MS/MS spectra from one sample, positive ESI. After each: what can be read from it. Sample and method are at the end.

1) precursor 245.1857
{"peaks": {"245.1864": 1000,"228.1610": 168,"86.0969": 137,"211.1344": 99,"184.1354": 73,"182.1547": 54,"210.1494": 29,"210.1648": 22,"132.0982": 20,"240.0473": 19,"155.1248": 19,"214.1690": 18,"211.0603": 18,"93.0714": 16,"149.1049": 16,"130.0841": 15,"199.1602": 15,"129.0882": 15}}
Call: Tentative composition C12H25N2O3+. Eluted at 132 s.
Annotated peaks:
m/z 86.0969 C5H12N+
m/z 93.0714 C7H9+
m/z 182.1547 C11H20NO+ (loss of CH5NO2)
m/z 210.1494 C12H20NO2+ (loss of H2O + NH3)
m/z 228.1610 C12H22NO3+ (loss of NH3)
m/z 245.1864 precursor

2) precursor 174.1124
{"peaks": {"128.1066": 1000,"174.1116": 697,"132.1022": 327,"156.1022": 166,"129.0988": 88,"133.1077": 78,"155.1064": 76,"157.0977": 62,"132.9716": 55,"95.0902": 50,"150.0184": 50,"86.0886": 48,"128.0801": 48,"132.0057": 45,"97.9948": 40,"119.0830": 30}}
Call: C8H16NO3+; most likely C8H15NO3 as [M+H]+. No structure assigned. This scan alone may not settle the call. Eluted at 138 s.
Annotated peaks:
m/z 128.1066 C7H14NO+ (loss of CH2O2)
m/z 132.1022 C6H14NO2+ (loss of C2H2O)
m/z 156.1022 C8H14NO2+ (loss of H2O)
m/z 174.1116 precursor

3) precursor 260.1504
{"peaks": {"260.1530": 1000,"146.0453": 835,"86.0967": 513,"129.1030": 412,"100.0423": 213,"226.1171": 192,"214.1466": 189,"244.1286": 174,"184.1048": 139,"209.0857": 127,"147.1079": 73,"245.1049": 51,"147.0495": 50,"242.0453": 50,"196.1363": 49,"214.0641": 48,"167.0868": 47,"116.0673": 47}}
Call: Mass differences fit CH2O2 to 214.1466. By mass alone: 86.0967 C5H12N+. Often a marker: 86.0967 (leucine or isoleucine immonium); isomers are possible. Formula: undetermined. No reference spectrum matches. Eluted at 126 s.

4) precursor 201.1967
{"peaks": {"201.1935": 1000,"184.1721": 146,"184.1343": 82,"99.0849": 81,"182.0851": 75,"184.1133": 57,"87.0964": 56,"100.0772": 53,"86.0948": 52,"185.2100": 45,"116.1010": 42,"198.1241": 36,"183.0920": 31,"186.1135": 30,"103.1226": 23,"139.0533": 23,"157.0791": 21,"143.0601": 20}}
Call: Composition C11H25N2O+; not identified further. This scan alone may not settle the call. Eluted at 142 s.

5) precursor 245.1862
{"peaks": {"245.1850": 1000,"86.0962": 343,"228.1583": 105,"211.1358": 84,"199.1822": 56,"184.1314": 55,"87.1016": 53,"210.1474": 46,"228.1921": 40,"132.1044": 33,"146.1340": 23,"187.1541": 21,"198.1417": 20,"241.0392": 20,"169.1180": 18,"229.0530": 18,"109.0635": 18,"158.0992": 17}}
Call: C12H25N2O3+; most likely C12H24N2O3 as [M+H]+. No structure assigned. Likely class: Carboxylic acids and derivatives. Eluted at 141 s.
Possible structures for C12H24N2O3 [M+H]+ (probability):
Leucylleucine, CC(C)CC(N)C(=O)NC(CC(C)C)C(=O)O 0.09
H-Leu-Ile-OH, CCC(C)C(NC(=O)C(N)CC(C)C)C(=O)O 0.05
something else 0.86
Annotated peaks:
m/z 86.0962 C5H12N+
m/z 109.0635 C7H9O+
m/z 184.1314 C10H18NO2+ (loss of C2H7NO)
m/z 199.1822 C11H23N2O+ (loss of CH2O2)
m/z 210.1474 C12H20NO2+ (loss of H2O + NH3)
m/z 228.1583 C12H22NO3+ (loss of NH3)
m/z 245.1850 precursor

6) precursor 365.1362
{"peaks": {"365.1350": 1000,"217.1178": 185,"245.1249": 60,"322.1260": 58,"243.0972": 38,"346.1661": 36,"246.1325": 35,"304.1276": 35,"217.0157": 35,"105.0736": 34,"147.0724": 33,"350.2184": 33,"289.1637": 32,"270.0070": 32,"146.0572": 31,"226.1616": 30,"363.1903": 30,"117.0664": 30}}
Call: Composition C20H22NaO5+; not identified further. This ion alone may not settle the call. Eluted at 133 s.

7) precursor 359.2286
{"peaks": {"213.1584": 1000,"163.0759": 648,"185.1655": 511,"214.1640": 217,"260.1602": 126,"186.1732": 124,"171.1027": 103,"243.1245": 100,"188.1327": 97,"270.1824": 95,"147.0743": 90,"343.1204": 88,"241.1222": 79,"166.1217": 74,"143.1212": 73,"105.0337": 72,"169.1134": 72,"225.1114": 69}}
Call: Ranked ion formulas (unconfirmed): C16H31N4O5+, score 0.12. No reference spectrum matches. Eluted at 119 s.

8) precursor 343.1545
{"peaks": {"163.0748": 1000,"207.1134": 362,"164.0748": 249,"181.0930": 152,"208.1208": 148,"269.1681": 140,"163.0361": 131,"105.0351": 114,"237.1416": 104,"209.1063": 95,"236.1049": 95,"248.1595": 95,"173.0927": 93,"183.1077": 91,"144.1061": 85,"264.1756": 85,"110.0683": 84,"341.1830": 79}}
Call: Tentatively Di(propylene glycol) dibenzoate, CC(COCC(C)OC(=O)c1ccccc1)OC(=O)c1ccccc1 or a related isomer (C20H22O5, [M+H]+). Much of the strong signal is not assigned to this ion. Eluted at 114 s.

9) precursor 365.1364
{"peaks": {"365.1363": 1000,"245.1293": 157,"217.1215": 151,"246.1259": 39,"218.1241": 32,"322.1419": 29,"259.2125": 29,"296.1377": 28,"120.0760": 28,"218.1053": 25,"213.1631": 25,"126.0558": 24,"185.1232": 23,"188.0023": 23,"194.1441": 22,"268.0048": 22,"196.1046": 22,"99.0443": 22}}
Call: Tentative composition C20H22NaO5+. This ion alone may not settle the call. Eluted at 131 s.

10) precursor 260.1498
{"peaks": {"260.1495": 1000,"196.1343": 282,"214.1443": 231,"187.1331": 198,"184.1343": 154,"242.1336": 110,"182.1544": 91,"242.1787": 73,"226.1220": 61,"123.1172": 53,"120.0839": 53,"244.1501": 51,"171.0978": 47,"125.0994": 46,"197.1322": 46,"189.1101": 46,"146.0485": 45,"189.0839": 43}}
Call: Tentative composition C12H22NO5+. Eluted at 134 s.
Annotated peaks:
m/z 123.1172 C9H15+
m/z 182.1544 C11H20NO+ (loss of CH2O4)
m/z 184.1343 C10H18NO2+ (loss of C2H4O3)
m/z 187.1331 C10H19O3+ (loss of C2H3NO2)
m/z 189.1101 C9H17O4+ (loss of C3H5NO)
m/z 196.1343 C11H18NO2+ (loss of CH2O2 + H2O)
m/z 214.1443 C11H20NO3+ (loss of CH2O2)
m/z 260.1495 precursor

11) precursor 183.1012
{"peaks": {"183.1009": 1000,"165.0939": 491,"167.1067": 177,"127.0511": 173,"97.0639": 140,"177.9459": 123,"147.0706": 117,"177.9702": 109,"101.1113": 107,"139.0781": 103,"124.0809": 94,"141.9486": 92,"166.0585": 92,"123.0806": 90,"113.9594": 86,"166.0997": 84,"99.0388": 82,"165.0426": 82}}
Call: Composition C10H15O3+; not identified further. This scan alone may not settle the call. Eluted at 117 s.

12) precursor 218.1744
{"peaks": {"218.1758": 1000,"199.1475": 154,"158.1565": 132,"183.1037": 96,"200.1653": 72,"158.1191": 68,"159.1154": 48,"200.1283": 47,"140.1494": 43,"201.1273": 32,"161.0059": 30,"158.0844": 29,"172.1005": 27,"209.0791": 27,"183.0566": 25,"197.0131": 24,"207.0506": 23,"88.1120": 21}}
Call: Tentative composition C11H24NO3+. Eluted at 117 s.

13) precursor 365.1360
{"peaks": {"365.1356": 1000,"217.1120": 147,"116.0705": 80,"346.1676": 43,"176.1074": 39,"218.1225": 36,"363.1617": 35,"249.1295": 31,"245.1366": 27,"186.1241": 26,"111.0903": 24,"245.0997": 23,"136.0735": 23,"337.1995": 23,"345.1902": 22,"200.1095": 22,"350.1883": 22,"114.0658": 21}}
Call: By mass alone: 116.0705 C5H10NO2+. Formula: undetermined. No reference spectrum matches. Eluted at 130 s.

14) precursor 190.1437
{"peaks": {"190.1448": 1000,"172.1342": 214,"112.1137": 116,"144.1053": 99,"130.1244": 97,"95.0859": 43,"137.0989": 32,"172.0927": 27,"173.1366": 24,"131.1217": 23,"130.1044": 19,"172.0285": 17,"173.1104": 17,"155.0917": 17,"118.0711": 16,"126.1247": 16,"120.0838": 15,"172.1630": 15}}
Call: C9H20NO3+; most likely C9H19NO3 as [M+H]+. No structure assigned. This scan alone may not settle the call. Eluted at 120 s.
Possible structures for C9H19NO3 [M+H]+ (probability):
CCCCCC(O)C(N)CC(=O)O (in silico) 0.11
something else 0.89
Annotated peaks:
m/z 95.0859 C7H11+ (loss of C2H9NO3)
m/z 112.1137 C7H14N+ (loss of C2H6O3)
m/z 130.1244 C7H16NO+ (loss of C2H4O2)
m/z 172.1342 C9H18NO2+ (loss of H2O)
m/z 190.1448 precursor

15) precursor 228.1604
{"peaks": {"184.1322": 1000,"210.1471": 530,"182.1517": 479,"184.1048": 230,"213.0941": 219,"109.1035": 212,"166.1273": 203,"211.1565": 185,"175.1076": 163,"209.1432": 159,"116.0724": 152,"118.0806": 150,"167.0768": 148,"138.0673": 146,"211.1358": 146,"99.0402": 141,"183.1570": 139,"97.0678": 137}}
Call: Mass differences fit NH3 to 211.1358. By mass alone: 116.0724 C5H10NO2+. Formula: undetermined. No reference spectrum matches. Eluted at 134 s.

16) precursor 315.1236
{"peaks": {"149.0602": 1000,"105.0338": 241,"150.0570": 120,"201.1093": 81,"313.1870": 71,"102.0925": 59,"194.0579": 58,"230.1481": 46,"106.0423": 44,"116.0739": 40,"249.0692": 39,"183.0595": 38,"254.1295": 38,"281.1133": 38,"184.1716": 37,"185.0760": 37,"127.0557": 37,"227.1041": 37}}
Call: Tentatively Diethylene glycol dibenzoate, O=C(OCCOCCOC(=O)c1ccccc1)c1ccccc1 (C18H18O5, [M+H]+). Eluted at 133 s.
Possible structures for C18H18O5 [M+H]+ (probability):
Diethylene glycol dibenzoate, O=C(OCCOCCOC(=O)c1ccccc1)c1ccccc1 0.54
something else 0.46
Annotated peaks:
m/z 105.0338 C7H5O+
m/z 149.0602 C9H9O2+

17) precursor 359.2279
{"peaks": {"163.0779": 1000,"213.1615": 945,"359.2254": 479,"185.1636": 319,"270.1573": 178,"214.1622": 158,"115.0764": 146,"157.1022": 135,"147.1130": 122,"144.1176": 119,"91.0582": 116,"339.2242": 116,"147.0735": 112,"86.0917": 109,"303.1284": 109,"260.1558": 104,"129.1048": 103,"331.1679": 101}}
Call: Tentative composition C16H31N4O5+. The call may need more than this one scan. Eluted at 117 s.

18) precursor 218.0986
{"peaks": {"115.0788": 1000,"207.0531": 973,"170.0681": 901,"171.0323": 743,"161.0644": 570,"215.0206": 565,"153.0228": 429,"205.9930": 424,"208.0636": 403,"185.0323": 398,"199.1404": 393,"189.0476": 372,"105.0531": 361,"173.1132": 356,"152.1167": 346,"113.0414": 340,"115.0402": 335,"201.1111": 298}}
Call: By mass alone: 105.0531 C4H9O3+. Formula: undetermined. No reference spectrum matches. Eluted at 129 s.

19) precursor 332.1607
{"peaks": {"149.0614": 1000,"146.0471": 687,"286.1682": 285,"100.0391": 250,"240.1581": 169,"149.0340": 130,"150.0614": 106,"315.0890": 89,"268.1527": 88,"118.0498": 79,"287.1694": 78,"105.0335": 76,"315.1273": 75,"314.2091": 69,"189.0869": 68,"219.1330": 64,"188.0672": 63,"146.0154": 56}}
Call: Ranked ion formulas (unconfirmed): C17H22N3O4+, score 0.09. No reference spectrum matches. Eluted at 137 s.

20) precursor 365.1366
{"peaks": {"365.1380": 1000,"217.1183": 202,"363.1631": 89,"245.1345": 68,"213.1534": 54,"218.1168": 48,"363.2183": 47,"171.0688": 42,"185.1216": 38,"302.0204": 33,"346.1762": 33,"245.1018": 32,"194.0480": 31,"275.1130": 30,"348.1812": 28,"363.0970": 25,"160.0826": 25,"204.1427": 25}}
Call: Composition C20H22NaO5+; not identified further. This ion alone may not settle the call. Eluted at 134 s.

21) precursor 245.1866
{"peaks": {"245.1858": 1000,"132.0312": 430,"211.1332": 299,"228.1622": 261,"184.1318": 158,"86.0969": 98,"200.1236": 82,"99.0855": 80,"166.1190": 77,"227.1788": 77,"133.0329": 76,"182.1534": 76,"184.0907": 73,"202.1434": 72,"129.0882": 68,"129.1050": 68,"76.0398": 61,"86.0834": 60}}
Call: Mass differences fit NH3 to 228.1622. By mass alone: 86.0969 C5H12N+, 76.0398 C2H6NO2+. Often a marker: 86.0969 (leucine or isoleucine immonium); isomers are possible. Formula: undetermined. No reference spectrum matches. Eluted at 119 s.

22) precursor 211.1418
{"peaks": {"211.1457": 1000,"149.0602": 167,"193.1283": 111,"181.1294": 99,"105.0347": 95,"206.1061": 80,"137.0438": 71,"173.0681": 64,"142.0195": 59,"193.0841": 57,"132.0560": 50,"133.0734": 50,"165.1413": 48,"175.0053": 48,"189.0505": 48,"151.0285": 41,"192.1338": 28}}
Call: Tentative composition C11H19N2O2+. This scan alone may not settle the call. Eluted at 122 s.

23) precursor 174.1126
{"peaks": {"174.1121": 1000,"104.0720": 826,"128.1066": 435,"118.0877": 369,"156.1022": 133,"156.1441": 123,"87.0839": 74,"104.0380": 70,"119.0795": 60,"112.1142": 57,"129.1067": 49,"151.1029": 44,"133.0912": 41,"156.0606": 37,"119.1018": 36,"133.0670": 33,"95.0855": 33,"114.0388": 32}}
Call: C8H16NO3+; most likely C8H15NO3 as [M+H]+. No structure assigned. This scan alone may not settle the call. Eluted at 127 s.
Annotated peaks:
m/z 104.0720 C4H10NO2+ (loss of C4H6O)
m/z 118.0877 C5H12NO2+ (loss of C3H4O)
m/z 128.1066 C7H14NO+ (loss of CH2O2)
m/z 156.1022 C8H14NO2+ (loss of H2O)
m/z 174.1121 precursor

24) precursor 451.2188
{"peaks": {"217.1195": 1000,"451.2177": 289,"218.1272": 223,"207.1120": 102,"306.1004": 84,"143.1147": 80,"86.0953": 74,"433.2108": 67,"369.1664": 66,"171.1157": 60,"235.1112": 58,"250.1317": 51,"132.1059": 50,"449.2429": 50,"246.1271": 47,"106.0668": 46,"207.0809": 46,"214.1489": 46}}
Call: By mass alone: 86.0953 C5H12N+. Formula: undetermined. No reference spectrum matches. Eluted at 139 s.

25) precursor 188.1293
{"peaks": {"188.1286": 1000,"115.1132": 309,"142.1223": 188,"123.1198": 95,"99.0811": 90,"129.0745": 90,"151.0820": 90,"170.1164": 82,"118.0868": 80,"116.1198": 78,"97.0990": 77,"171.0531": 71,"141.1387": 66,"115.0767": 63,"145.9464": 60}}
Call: C9H18NO3+; most likely C9H17NO3 as [M+H]+. No structure assigned. This scan alone may not settle the call. Eluted at 115 s.
Annotated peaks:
m/z 99.0811 C6H11O+ (loss of C3H7NO2)
m/z 115.0767 C6H11O2+ (loss of C3H7NO)
m/z 115.1132 C7H15O+ (loss of C2H3NO2)
m/z 118.0868 C5H12NO2+ (loss of C4H6O)
m/z 142.1223 C8H16NO+ (loss of CH2O2)
m/z 170.1164 C9H16NO2+ (loss of H2O)
m/z 188.1286 precursor

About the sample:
Source given for the study: environmental samples
MS platform: maXis
Method: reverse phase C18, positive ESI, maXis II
Setting: semi-arid steppe facility
Treatment: cadaver decomposition
Material: soil swab near human cadaver
Study: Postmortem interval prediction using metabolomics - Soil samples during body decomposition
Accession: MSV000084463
